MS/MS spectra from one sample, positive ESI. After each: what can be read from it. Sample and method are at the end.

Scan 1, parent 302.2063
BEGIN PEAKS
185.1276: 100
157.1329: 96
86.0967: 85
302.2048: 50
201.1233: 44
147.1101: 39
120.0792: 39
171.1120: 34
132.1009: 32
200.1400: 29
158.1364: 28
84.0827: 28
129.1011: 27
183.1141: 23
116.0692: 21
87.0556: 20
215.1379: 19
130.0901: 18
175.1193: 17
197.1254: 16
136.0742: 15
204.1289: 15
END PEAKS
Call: Ion C14H28N3O4+, likely [M+H]+ of C14H27N3O4; structure open. Estimated probability 0.89. Elutes at 136 s.
Peak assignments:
  302.2048 precursor
  215.1379 C10H19N2O3+ (loss of C4H9NO)
  201.1233 C9H17N2O3+
  185.1276 C9H17N2O2+
  171.1120 C8H15N2O2+
  157.1329 C8H17N2O+
  136.0742 C8H10NO+
  132.1009 C6H14NO2+
  129.1011 C6H13N2O+
  120.0792 C8H10N+
  116.0692 C5H10NO2+
  87.0556 C3H7N2O+
  86.0967 C5H12N+
Ranked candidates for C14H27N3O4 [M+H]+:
  0.06 Ala-Ile-Val, CCC(C)C(NC(=O)C(C)N)C(=O)NC(C(=O)O)C(C)C
  0.04 Ala-Leu-Val, CC(C)CC(NC(=O)C(C)N)C(=O)NC(C(=O)O)C(C)C
  0.90 something else

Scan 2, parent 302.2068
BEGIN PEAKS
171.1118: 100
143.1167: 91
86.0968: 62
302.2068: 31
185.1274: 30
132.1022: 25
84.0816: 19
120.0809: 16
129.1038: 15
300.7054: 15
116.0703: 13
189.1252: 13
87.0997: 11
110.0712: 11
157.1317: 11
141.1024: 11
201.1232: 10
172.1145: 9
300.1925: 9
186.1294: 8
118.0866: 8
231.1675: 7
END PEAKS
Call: Ion C14H28N3O4+, likely [M+H]+ of C14H27N3O4; structure open. This scan alone may not settle the call. Estimated probability 0.88. Elutes at 138 s.
Peak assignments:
  302.2068 precursor
  201.1232 C9H17N2O3+
  189.1252 C11H15N3+•
  185.1274 C9H17N2O2+
  171.1118 C8H15N2O2+
  143.1167 C7H15N2O+
  141.1024 C7H13N2O+
  132.1022 C6H14NO2+
  120.0809 C8H10N+
  118.0866 C5H12NO2+
  116.0703 C5H10NO2+
  110.0712 C5H8N3+
  86.0968 C5H12N+
  84.0816 C5H10N+

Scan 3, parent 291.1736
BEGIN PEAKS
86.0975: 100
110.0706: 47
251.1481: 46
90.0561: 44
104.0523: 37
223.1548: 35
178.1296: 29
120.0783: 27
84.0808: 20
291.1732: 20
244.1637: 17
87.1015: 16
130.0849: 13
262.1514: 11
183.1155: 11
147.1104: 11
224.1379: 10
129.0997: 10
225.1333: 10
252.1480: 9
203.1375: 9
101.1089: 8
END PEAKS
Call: Tentative composition C13H27N2O3S+. This scan alone may not settle the call. Elutes at 142 s.

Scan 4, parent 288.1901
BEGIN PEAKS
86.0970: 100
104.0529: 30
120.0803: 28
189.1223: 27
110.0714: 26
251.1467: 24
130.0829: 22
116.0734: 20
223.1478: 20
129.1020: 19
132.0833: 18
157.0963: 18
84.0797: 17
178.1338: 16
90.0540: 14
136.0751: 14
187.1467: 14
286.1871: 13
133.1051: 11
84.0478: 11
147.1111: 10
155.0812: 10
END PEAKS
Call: Ion C13H26N3O4+, likely [M+H]+ of C13H25N3O4; structure open. This scan alone may not settle the call. Estimated probability 0.89. Elutes at 143 s.
Peak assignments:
  189.1223 C8H17N2O3+ (loss of C5H9NO)
  178.1338 C10H16N3+
  157.0963 C7H13N2O2+
  155.0812 C7H11N2O2+
  136.0751 C8H10NO+
  129.1020 C6H13N2O+
  120.0803 C8H10N+
  110.0714 C5H8N3+
  90.0540 C3H8NO2+
  86.0970 C5H12N+
  84.0797 C5H10N+

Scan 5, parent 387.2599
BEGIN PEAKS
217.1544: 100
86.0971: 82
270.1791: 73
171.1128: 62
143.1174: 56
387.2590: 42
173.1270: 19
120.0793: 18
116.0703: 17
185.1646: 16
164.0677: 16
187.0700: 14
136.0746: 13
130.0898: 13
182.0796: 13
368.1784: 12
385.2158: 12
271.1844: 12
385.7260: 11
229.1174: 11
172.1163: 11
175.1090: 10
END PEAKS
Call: Tentative composition C18H35N4O5+. Estimated probability 0.59. Elutes at 143 s.
Peak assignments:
  387.2590 precursor
  270.1791 C13H24N3O3+
  229.1174 C10H17N2O4+
  217.1544 C10H21N2O3+
  187.0700 C7H11N2O4+
  185.1646 C10H21N2O+
  173.1270 C8H17N2O2+
  171.1128 C8H15N2O2+
  143.1174 C7H15N2O+
  136.0746 C8H10NO+
  120.0793 C8H10N+
  116.0703 C5H10NO2+
  86.0971 C5H12N+

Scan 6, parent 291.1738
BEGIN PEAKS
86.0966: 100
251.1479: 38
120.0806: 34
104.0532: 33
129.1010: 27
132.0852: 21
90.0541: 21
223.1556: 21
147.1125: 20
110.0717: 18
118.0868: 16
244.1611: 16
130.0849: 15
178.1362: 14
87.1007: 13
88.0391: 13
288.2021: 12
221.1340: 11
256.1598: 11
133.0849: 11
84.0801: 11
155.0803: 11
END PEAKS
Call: Tentative composition C13H27N2O3S+. This scan alone may not settle the call. Estimated probability 0.65. Elutes at 143 s.
Peak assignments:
  223.1556 C13H21NO2+•
  155.0803 C7H11N2O2+
  147.1125 C6H15N2O2+
  130.0849 C6H12NO2+
  129.1010 C6H13N2O+
  120.0806 C8H10N+
  118.0868 C5H12NO2+
  104.0532 C4H10NS+
  90.0541 C3H8NO2+
  88.0391 C3H6NO2+
  86.0966 C5H12N+
  84.0801 C5H10N+

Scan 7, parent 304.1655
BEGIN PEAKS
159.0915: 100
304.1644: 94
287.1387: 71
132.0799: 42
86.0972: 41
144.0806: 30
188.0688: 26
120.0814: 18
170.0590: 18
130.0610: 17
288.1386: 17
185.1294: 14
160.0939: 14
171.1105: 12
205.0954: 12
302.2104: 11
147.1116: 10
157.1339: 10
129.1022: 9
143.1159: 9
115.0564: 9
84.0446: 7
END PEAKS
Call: [M+H]+ of C16H21N3O3; a weak lead is tryptophylvaline, CC(C)C(NC(=O)C(N)Cc1c[nH]c2ccccc12)C(=O)O or something close to it. Class: Carboxylic acids and derivatives. Estimated probability 0.54. Elutes at 144 s.
Peak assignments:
  304.1644 precursor
  287.1387 C16H19N2O3+ (loss of NH3)
  205.0954 C11H13N2O2+ (loss of C5H9NO)
  188.0688 C11H10NO2+
  170.0590 C11H8NO+
  159.0915 C10H11N2+
  157.1339 C8H17N2O+
  147.1116 C6H15N2O2+
  144.0806 C10H10N+
  132.0799 C9H10N+
  130.0610 C4H8N3O2+
  129.1022 C6H13N2O+
  120.0814 C8H10N+
  86.0972 C5H12N+
  84.0446 C4H6NO+
Ranked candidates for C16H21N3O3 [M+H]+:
  0.54 tryptophylvaline, CC(C)C(NC(=O)C(N)Cc1c[nH]c2ccccc12)C(=O)O
  0.11 Val-trp, CC(C)C(N)C(=O)NC(Cc1c[nH]c2ccccc12)C(=O)O
  0.35 something else

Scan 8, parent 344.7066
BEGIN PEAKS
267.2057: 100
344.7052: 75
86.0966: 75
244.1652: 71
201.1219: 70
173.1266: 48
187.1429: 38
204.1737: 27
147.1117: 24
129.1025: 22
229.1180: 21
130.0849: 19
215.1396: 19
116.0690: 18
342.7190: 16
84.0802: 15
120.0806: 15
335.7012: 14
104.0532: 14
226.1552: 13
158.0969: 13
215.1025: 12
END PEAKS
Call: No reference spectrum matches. No confident formula. By mass alone: 129.1025 C6H13N2O+, 120.0806 C8H10N+, 86.0966 C5H12N+, 84.0802 C5H10N+. Elutes at 144 s.

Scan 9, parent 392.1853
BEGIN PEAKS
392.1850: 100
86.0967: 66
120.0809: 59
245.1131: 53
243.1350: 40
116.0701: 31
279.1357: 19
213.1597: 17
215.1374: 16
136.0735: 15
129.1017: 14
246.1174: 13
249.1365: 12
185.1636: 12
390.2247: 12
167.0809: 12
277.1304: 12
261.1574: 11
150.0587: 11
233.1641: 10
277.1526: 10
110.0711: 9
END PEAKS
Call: Tentative composition C16H30N3O6S+. Estimated probability 0.56. Elutes at 144 s.
Peak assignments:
  392.1850 precursor
  279.1357 C11H23N2O4S+
  277.1526 C15H21N2O3+
  277.1304 C15H19NO4+•
  261.1574 C15H21N2O2+
  249.1365 C14H19NO3+•
  245.1131 C10H17N2O5+
  243.1350 C11H19N2O4+
  233.1641 C14H21N2O+
  215.1374 C10H19N2O3+
  213.1597 C11H21N2O2+
  185.1636 C10H21N2O+
  167.0809 C8H11N2O2+
  150.0587 C5H12NO2S+
  129.1017 C6H13N2O+
  120.0809 C8H10N+
  116.0701 C5H10NO2+
  110.0711 C5H8N3+
  86.0967 C5H12N+

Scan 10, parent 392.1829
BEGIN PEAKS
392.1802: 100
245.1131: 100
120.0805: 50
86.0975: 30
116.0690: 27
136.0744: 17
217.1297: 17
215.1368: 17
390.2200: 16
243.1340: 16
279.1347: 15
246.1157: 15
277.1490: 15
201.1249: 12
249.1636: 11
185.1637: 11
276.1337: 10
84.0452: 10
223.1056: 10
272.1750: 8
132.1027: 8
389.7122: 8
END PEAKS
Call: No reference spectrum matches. No confident formula. By mass alone: 132.1027 C6H14NO2+, 120.0805 C8H10N+, 84.0452 C4H6NO+. Elutes at 145 s.

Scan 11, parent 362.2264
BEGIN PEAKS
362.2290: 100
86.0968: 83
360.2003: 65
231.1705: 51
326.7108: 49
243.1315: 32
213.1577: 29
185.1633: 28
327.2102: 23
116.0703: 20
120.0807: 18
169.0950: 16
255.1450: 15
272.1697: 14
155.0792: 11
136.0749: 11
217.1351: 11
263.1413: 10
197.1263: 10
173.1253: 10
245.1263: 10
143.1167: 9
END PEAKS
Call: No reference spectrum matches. No confident formula. By mass alone: 120.0807 C8H10N+, 116.0703 C5H10NO2+, 86.0968 C5H12N+. Elutes at 150 s.

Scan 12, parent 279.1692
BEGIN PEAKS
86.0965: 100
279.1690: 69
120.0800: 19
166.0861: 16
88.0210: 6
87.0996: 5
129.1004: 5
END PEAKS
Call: [M+H]+ of C15H22N2O3; a weak lead is H-Leu-Phe-OH, CC(C)CC(N)C(=O)NC(Cc1ccccc1)C(=O)O or something close to it. Class: Carboxylic acids and derivatives. Estimated probability 0.51. Elutes at 155 s.
Peak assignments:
  279.1690 precursor
  166.0861 C9H12NO2+
  120.0800 C8H10N+
  86.0965 C5H12N+
Ranked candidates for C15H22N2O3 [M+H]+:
  0.51 H-Leu-Phe-OH, CC(C)CC(N)C(=O)NC(Cc1ccccc1)C(=O)O
  0.06 H-Ile-Phe, CCC(C)C(N)C(=O)NC(Cc1ccccc1)C(=O)O
  0.43 something else

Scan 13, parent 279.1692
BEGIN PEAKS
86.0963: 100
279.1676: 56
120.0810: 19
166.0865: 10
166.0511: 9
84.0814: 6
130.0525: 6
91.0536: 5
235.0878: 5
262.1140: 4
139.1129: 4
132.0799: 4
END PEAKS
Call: [M+H]+ of C15H22N2O3; a weak lead is H-Ile-Phe, CCC(C)C(N)C(=O)NC(Cc1ccccc1)C(=O)O or something close to it. Class: Carboxylic acids and derivatives. Estimated probability 0.58. Elutes at 156 s.
Peak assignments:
  279.1676 precursor
  166.0865 C9H12NO2+
  132.0799 C9H10N+
  120.0810 C8H10N+
  91.0536 C7H7+
  86.0963 C5H12N+
  84.0814 C5H10N+
Ranked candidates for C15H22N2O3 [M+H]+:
  0.40 H-Ile-Phe, CCC(C)C(N)C(=O)NC(Cc1ccccc1)C(=O)O
  0.16 H-Leu-Phe-OH, CC(C)CC(N)C(=O)NC(Cc1ccccc1)C(=O)O
  0.44 something else

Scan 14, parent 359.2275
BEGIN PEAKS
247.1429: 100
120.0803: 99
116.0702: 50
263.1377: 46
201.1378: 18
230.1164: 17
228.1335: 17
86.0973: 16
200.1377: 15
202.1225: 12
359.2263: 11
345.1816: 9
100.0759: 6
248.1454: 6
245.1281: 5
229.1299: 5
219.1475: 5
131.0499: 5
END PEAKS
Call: Tentative composition C16H31N4O5+. Estimated probability 0.59. Elutes at 158 s.
Peak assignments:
  359.2263 precursor
  263.1377 C14H19N2O3+ (loss of C2H12N2O2)
  247.1429 C14H19N2O2+
  245.1281 C14H17N2O2+
  230.1164 C14H16NO2+
  229.1299 C9H17N4O3+
  228.1335 C10H18N3O3+
  219.1475 C13H19N2O+
  202.1225 C13H16NO+
  201.1378 C13H17N2+
  200.1377 C9H18N3O2+
  131.0499 C9H7O+
  120.0803 C8H10N+
  116.0702 C5H10NO2+
  100.0759 C5H10NO+
  86.0973 C5H12N+

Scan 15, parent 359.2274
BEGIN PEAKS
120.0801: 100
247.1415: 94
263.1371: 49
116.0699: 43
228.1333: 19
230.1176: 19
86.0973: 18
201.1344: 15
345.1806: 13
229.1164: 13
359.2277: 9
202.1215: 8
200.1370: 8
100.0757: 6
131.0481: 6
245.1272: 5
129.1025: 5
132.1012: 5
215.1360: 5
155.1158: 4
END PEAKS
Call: Tentative composition C16H31N4O5+. Estimated probability 0.59. Elutes at 160 s.
Peak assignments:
  359.2277 precursor
  263.1371 C14H19N2O3+ (loss of C2H12N2O2)
  245.1272 C14H17N2O2+
  230.1176 C14H16NO2+
  229.1164 C10H17N2O4+
  228.1333 C10H18N3O3+
  202.1215 C13H16NO+
  201.1344 C8H17N4O2+
  132.1012 C6H14NO2+
  131.0481 C9H7O+
  129.1025 C6H13N2O+
  120.0801 C8H10N+
  116.0699 C5H10NO2+
  100.0757 C5H10NO+
  86.0973 C5H12N+

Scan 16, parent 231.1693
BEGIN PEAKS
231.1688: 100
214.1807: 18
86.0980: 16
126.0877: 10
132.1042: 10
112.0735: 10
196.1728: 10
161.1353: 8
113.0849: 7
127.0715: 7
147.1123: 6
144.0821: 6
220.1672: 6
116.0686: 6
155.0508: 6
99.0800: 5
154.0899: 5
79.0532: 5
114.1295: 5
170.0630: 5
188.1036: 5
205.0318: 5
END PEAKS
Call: Tentative composition C11H23N2O3+. This scan alone may not settle the call. Elutes at 160 s.

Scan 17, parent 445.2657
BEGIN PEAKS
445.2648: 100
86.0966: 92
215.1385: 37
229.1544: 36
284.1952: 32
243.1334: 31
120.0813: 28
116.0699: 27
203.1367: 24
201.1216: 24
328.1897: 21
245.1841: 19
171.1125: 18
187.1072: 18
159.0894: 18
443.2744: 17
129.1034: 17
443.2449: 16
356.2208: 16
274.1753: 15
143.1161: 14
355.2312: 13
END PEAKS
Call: Ion C20H37N4O7+, likely [M+H]+ of C20H36N4O7; structure open. This scan alone may not settle the call. Estimated probability 0.78. Elutes at 161 s.
Peak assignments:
  445.2648 precursor
  355.2312 C17H31N4O4+ (loss of C3H6O3)
  284.1952 C14H26N3O3+
  274.1753 C12H24N3O4+
  245.1841 C12H25N2O3+
  243.1334 C11H19N2O4+
  229.1544 C11H21N2O3+
  215.1385 C10H19N2O3+
  201.1216 C9H17N2O3+
  187.1072 C8H15N2O3+
  171.1125 C8H15N2O2+
  120.0813 C8H10N+
  116.0699 C5H10NO2+
  86.0966 C5H12N+

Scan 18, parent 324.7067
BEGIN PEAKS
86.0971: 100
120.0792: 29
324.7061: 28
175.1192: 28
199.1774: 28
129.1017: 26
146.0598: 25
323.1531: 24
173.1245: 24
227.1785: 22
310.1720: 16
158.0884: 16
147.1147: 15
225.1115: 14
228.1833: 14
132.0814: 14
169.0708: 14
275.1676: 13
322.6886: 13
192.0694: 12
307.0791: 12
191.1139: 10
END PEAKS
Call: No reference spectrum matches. No confident formula. By mass alone: 86.0971 C5H12N+. Elutes at 161 s.

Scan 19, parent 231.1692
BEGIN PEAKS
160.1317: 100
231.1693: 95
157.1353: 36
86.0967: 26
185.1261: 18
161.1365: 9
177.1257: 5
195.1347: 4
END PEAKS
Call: Ion C11H23N2O3+, likely [M+H]+ of C11H22N2O3; structure open. Class: Carboxylic acids and derivatives. This scan alone may not settle the call. Estimated probability 0.92. Elutes at 165 s.
Peak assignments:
  231.1693 precursor
  160.1317 C8H18NO2+ (loss of C3H5NO)
  86.0967 C5H12N+
Ranked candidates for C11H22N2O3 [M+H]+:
  0.15 CCOC(=O)C(CC(C)C)NC(=O)C(C)N
  0.85 something else

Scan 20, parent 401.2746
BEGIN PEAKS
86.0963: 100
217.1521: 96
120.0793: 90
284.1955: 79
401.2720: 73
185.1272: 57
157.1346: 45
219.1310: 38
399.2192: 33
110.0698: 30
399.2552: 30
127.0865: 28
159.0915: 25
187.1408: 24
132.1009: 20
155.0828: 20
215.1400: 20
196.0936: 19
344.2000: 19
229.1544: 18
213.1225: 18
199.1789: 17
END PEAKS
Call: Tentative composition C19H37N4O5+. Estimated probability 0.57. Elutes at 168 s.
Peak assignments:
  401.2720 precursor
  284.1955 C14H26N3O3+
  229.1544 C11H21N2O3+
  215.1400 C10H19N2O3+
  213.1225 C10H17N2O3+
  199.1789 C11H23N2O+
  196.0936 C5H14N3O5+
  185.1272 C9H17N2O2+
  159.0915 C10H11N2+
  132.1009 C6H14NO2+
  127.0865 C6H11N2O+
  120.0793 C8H10N+
  110.0698 C5H8N3+
  86.0963 C5H12N+
Ranked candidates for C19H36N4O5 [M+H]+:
  0.07 CCC(C)C(NC(=O)C(C)N)C(=O)NC(C(=O)NC(C(=O)O)C(C)C)C(C)C
  0.04 COC(=O)C(NC(=O)C(C)(C)NC(=O)C(CC(C)C)NC(=O)CCN)C(C)C
  0.89 something else

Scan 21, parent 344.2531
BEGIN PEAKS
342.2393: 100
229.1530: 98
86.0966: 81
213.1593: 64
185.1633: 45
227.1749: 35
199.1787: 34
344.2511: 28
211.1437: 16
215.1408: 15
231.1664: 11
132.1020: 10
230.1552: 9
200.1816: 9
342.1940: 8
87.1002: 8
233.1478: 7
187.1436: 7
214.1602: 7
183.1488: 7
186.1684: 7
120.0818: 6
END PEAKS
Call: Ion C17H34N3O4+, likely [M+H]+ of C17H33N3O4; structure open. Estimated probability 0.99. Elutes at 168 s.
Peak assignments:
  344.2511 precursor
  233.1478 C10H21N2O4+
  229.1530 C11H21N2O3+
  227.1749 C12H23N2O2+
  215.1408 C15H19O+
  213.1593 C11H21N2O2+
  211.1437 C11H19N2O2+
  199.1787 C11H23N2O+
  187.1436 C9H19N2O2+
  185.1633 C10H21N2O+
  183.1488 C10H19N2O+
  132.1020 C6H14NO2+
  86.0966 C5H12N+

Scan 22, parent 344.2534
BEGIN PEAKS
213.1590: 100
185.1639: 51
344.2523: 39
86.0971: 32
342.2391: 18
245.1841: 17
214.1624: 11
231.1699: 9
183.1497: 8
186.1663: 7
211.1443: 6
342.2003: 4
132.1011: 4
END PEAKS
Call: [M+H]+ of C17H33N3O4; a weak lead is Ile-Val-Leu, CCC(C)C(N)C(=O)NC(C(=O)NC(CC(C)C)C(=O)O)C(C)C or something close to it. Class: Polypeptides. Estimated probability 0.51. Elutes at 172 s.
Peak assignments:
  344.2523 precursor
  245.1841 C12H25N2O3+ (loss of C5H9NO)
  231.1699 C11H23N2O3+
  213.1590 C11H21N2O2+
  211.1443 C11H19N2O2+
  185.1639 C10H21N2O+
  183.1497 C10H19N2O+
  132.1011 C6H14NO2+
  86.0971 C5H12N+

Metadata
Sample origin: Mus musculus
Instrument: maXis
Preparation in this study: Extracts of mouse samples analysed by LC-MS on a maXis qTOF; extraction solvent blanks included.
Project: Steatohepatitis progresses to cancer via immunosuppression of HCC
